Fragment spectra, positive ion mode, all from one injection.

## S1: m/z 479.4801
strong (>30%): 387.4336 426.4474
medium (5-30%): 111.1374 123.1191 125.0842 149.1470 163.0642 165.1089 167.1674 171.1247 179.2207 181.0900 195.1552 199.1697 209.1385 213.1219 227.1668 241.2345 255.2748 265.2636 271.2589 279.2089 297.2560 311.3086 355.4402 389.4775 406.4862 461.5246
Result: Best ion formula, uncertain: C32H63O2+. A better scan would help confirm this. It comes off at 4116 s.

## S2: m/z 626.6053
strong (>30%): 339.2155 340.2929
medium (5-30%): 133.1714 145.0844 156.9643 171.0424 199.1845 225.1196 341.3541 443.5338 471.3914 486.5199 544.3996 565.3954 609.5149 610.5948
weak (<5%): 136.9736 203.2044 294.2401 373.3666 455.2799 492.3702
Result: Best ion formula, uncertain: C39H80NO4+. A better scan would help confirm this. Some main peaks are unassigned, so the spectrum may be mixed. It comes off at 4112 s.

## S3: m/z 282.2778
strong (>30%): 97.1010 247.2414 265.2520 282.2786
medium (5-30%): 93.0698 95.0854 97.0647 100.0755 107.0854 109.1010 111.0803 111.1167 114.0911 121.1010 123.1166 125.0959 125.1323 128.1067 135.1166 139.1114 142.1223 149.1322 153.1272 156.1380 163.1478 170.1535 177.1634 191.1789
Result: A weak lead: FA 18:1 amide, C18H35NO, [M+H]+. It comes off at 4125 s.
Peak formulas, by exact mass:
  93.0698 = C7H9+
  95.0854 = C7H11+
  97.0647 = C6H9O+
  97.1010 = C7H13+
  100.0755 = C5H10NO+
  107.0854 = C8H11+
  109.1010 = C8H13+
  111.0803 = C7H11O+
  111.1167 = C8H15+
  114.0911 = C6H12NO+
  121.1010 = C9H13+
  123.1166 = C9H15+
  125.0959 = C8H13O+
  125.1323 = C9H17+
  128.1067 = C7H14NO+
  135.1166 = C10H15+
  139.1114 = C9H15O+
  142.1223 = C8H16NO+
  149.1322 = C11H17+
  153.1272 = C10H17O+
  156.1380 = C9H18NO+
  170.1535 = C10H20NO+
  247.2414 = C18H31+ loss of H2O + NH3
  265.2520 = C18H33O+ loss of NH3
  282.2786 = precursor

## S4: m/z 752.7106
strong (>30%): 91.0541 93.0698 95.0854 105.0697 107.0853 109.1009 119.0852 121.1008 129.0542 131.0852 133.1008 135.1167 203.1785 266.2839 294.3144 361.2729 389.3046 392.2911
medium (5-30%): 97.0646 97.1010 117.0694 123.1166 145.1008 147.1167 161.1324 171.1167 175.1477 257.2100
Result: Best ion formula, uncertain: C47H94NO5+. A better scan would help confirm this. It comes off at 4108 s.
Peak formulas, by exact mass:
  91.0541 = C7H7+
  93.0698 = C7H9+
  95.0854 = C7H11+
  97.0646 = C6H9O+
  97.1010 = C7H13+
  105.0697 = C8H9+
  107.0853 = C8H11+
  109.1009 = C8H13+
  117.0694 = C9H9+
  119.0852 = C9H11+
  121.1008 = C9H13+
  123.1166 = C9H15+
  129.0542 = C6H9O3+
  131.0852 = C10H11+
  133.1008 = C10H13+
  135.1167 = C10H15+
  145.1008 = C11H13+
  147.1167 = C11H15+
  161.1324 = C12H17+
  171.1167 = C13H15+
  175.1477 = C13H19+
  203.1785 = C15H23+
  257.2100 = C15H29O3+
  266.2839 = C18H36N+
  294.3144 = C20H40N+
  361.2729 = C23H37O3+
  389.3046 = C25H41O3+

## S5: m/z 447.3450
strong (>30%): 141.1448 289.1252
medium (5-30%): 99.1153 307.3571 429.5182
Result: Best ion formula, uncertain: C28H47O4+. A better scan would help confirm this. Some main peaks are unassigned, so the spectrum may be mixed. It comes off at 4144 s.

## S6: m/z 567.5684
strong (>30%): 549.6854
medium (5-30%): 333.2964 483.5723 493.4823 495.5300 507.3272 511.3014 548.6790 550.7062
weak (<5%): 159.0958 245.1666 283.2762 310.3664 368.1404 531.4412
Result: Best ion formula, uncertain: C37H75O3+. A better scan would help confirm this. It comes off at 4101 s.

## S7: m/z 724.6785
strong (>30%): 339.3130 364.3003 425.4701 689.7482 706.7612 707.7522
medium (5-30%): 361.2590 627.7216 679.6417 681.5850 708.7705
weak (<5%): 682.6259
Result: Best ion formula, uncertain: C45H90NO5+. Some main peaks are unassigned, so the spectrum may be mixed. It comes off at 4094 s.

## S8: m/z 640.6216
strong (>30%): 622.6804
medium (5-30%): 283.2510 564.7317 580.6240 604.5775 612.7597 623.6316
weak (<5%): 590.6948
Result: Best ion formula, uncertain: C40H82NO4+. A better scan would help confirm this. Some main peaks are unassigned, so the spectrum may be mixed. It comes off at 4092 s.

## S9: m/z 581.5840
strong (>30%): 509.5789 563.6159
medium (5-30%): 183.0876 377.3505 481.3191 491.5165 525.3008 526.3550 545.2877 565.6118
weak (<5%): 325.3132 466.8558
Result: Best ion formula, uncertain: C38H77O3+. A better scan would help confirm this. It comes off at 4137 s.

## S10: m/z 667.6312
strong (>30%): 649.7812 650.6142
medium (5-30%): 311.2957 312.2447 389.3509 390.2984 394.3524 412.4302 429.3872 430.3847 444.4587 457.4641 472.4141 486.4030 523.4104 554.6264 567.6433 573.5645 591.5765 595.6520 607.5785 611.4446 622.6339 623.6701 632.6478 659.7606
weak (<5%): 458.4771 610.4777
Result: The ion is C41H83N2O4+. A better scan would help confirm this. It comes off at 4135 s.

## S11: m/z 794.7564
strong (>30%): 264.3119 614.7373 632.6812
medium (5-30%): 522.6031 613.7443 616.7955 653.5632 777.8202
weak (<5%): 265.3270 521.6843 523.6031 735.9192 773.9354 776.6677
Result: Best ion formula, uncertain: C50H100NO5+. It comes off at 4146 s.

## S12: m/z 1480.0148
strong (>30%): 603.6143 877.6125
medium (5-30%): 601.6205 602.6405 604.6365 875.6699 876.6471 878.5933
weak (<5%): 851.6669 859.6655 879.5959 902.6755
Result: Best ion formula, uncertain: C81H150NaO17P2+. A better scan would help confirm this. Some main peaks are unassigned, so the spectrum may be mixed. It comes off at 4105 s.

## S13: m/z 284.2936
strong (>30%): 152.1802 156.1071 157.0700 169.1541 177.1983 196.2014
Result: The ion is C18H38NO+. Some main peaks are unassigned, so the spectrum may be mixed. It comes off at 4131 s.

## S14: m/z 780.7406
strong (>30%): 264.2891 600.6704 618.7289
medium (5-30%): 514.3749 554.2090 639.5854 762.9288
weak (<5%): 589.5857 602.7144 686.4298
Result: Best ion formula, uncertain: C49H98NO5+. It comes off at 4112 s.

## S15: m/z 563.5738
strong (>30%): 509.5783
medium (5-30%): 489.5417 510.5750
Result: Best ion formula, uncertain: C38H75O2+. This ion alone may not settle the call. Some main peaks are unassigned, so the spectrum may be mixed. It comes off at 4139 s.

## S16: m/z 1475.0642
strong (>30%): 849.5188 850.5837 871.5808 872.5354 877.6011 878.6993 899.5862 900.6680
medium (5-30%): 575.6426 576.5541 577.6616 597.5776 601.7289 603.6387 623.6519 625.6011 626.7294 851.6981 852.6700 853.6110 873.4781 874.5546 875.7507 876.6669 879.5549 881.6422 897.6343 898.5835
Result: Best ion formula, uncertain: C81H154NO17P2+. A better scan would help confirm this. Some main peaks are unassigned, so the spectrum may be mixed. It comes off at 4139 s.

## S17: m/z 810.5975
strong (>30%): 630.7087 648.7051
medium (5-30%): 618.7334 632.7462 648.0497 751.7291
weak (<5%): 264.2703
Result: Best ion formula, uncertain: C46H85NO8P+. Some main peaks are unassigned, so the spectrum may be mixed. It comes off at 4120 s.

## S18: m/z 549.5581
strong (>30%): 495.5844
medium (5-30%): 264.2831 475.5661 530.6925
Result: Likely inorganic or metal-containing ion. It comes off at 4101 s.

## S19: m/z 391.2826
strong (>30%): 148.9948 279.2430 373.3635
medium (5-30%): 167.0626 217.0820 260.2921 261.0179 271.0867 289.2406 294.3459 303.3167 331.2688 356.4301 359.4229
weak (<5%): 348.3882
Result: Best ion formula, uncertain: C24H39O4+. A better scan would help confirm this. Some main peaks are unassigned, so the spectrum may be mixed. It comes off at 4143 s.

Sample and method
Organism: Mus musculus
Acquired on: LTQ Orbitrap Velos
Run details: material: brain cortex; extract: MPLEx chloroform/methanol, lipid phase; strain: C57BL/6J; time: 2 days; treatment: mock (PBS); method: LC-MS/MS lipidomics, positive mode, C18 150 mm
Title: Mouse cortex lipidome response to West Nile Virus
Keywords: omics, lipidomics, WNV
Accession: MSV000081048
